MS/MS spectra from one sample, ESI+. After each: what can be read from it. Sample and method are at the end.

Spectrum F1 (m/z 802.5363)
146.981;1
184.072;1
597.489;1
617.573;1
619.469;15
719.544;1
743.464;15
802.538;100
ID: Likely the lipid PC 36:5 (C44H78NO8P, [M+Na]+). Estimated probability 0.86. Retention 5.6 min.
Annotated peaks: 597.489: C39H65O4+; 743.464: C41H69NaO8P+; 802.538: precursor

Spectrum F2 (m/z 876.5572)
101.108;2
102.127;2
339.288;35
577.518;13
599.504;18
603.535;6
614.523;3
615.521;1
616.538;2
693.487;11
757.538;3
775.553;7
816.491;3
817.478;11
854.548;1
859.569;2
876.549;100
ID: Ion C50H80NNaO8P+, likely [M+Na]+ of C50H80NO8P; structure open. Class: Glycerophospholipids. This scan alone may not settle the call. Estimated probability 0.81. Retention 5.6 min.
Annotated peaks: 102.127: C6H16N+; 816.491: C47H72NNaO7P+; 817.478: C47H71NaO8P+; 876.549: precursor

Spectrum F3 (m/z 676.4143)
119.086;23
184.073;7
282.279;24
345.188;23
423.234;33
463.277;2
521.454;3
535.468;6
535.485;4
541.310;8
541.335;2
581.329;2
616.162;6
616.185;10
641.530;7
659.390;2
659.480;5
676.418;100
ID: By mass alone: 119.086 C9H11+. Tentative formulas, best first: C34H59N3NaO9+ (score 0.13, explains 72%). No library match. Retention 5.6 min.

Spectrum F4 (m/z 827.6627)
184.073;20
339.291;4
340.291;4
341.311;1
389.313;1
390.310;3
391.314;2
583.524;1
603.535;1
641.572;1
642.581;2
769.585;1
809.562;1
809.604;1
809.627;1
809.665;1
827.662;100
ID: Best ion formula, uncertain: C47H92N2O7P+. Retention 5.7 min.
Annotated peaks: 184.073: C5H15NO4P+; 642.581: C42H76NO3+; 827.662: precursor

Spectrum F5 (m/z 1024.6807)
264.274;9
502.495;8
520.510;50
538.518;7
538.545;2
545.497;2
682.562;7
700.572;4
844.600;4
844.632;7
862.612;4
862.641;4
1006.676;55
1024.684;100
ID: Best ion formula, uncertain: C52H98NO18+. Another ion of the same compound would help confirm this. Retention 5.7 min.

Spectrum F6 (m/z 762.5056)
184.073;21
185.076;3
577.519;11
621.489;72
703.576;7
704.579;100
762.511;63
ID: Composition C43H73NO8P+; not identified further. Class: Glycerophospholipids. Estimated probability 0.98. Retention 5.7 min.
Annotated peaks: 184.073: C5H15NO4P+; 577.519: C37H69O4+; 621.489: C41H65O4+; 762.511: precursor

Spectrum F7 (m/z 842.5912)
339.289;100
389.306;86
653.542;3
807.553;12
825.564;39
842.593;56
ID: Best ion formula, uncertain: C46H85NO10P+. Retention 5.7 min.
Annotated peaks: 339.289: C21H39O3+; 389.306: C25H41O3+; 807.553: C46H80O9P+; 825.564: C46H82O10P+; 842.593: precursor

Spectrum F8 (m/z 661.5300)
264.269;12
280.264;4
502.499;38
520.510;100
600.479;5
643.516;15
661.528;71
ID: Likely the lipid PE-Cer 34:1;O2 (C36H73N2O6P, [M+H]+). Estimated probability 0.73. Retention 5.9 min.
Annotated peaks: 264.269: C18H34N+; 280.264: C18H34NO+; 502.499: C34H64NO+; 520.510: C34H66NO2+; 643.516: C36H72N2O5P+; 661.528: precursor

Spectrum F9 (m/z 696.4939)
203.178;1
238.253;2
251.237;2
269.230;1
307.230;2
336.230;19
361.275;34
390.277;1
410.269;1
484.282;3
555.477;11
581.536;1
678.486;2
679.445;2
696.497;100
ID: A weak lead: PE O-34:5, C39H70NO7P, [M+H]+. Estimated probability 0.54. Retention 6.0 min.
Annotated peaks: 238.253: C16H32N+; 251.237: C17H31O+; 336.230: C16H35NO4P+; 361.275: C23H37O3+; 484.282: C25H43NO6P+; 555.477: C37H63O3+; 678.486: C39H69NO6P+; 696.497: precursor

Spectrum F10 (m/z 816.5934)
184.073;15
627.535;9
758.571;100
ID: Composition C48H83NO7P+; not identified further. This scan alone may not settle the call. Much of the strong signal is not assigned to this ion. Retention 6.1 min.

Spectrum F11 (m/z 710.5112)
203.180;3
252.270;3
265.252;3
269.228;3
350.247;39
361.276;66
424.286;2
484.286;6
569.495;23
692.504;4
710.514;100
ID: Best ion formula, uncertain: C40H73NO7P+. Retention 6.3 min.
Annotated peaks: 203.180: C15H23+; 252.270: C17H34N+; 265.252: C18H33O+; 269.228: C20H29+; 350.247: C24H32NO+; 569.495: C38H65O3+; 692.504: C40H71NO6P+; 710.514: precursor

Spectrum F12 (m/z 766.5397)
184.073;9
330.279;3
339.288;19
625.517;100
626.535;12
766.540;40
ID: Composition C43H77NO8P+; not identified further. Retention 6.4 min.

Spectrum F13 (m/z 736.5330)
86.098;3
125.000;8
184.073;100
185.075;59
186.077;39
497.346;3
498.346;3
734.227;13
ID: Ion C42H75NO7P+, likely [M+H]+ of C42H74NO7P; structure open. Retention 6.5 min.

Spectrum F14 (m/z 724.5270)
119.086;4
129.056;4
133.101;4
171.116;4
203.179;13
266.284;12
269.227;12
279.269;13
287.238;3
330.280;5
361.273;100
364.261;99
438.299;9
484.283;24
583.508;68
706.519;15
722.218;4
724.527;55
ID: A weak lead: PE O-36:5, C41H74NO7P, [M+H]+. Estimated probability 0.58. Retention 6.6 min.
Annotated peaks: 119.086: C9H11+; 203.179: C15H23+; 266.284: C18H36N+; 269.227: C20H29+; 279.269: C19H35O+; 330.280: C22H36NO+; 361.273: C23H37O3+; 364.261: C18H39NO4P+; 438.299: C21H45NO6P+; 484.283: C25H43NO6P+; 583.508: C39H67O3+; 706.519: C41H73NO6P+; 724.527: precursor

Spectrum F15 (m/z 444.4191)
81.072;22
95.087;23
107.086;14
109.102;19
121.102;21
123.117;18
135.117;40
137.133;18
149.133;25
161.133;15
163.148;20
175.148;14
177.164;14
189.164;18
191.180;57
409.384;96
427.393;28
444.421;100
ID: Ion C30H54NO+, likely [M+NH4]+ of C30H50O; structure open. Class: Prenol lipids. Estimated probability 0.87. Retention 6.7 min.
Annotated peaks: 107.086: C8H11+; 109.102: C8H13+; 121.102: C9H13+; 123.117: C9H15+; 135.117: C10H15+; 137.133: C10H17+; 149.133: C11H17+; 161.133: C12H17+; 163.148: C12H19+; 175.148: C13H19+; 177.164: C13H21+; 189.164: C14H21+; 191.180: C14H23+; 409.384: C30H49+; 427.393: C30H51O+; 444.421: precursor

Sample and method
Sample origin: Mus musculus
Study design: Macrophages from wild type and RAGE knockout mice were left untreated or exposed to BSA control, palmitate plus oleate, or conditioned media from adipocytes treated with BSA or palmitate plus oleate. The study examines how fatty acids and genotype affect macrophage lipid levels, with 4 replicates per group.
Sample metadata: material: macrophages; genotype: RAGE knockout; treatment: adipocyte conditioned medium, palmitate + oleate; method: QTOF positive mode
Dataset: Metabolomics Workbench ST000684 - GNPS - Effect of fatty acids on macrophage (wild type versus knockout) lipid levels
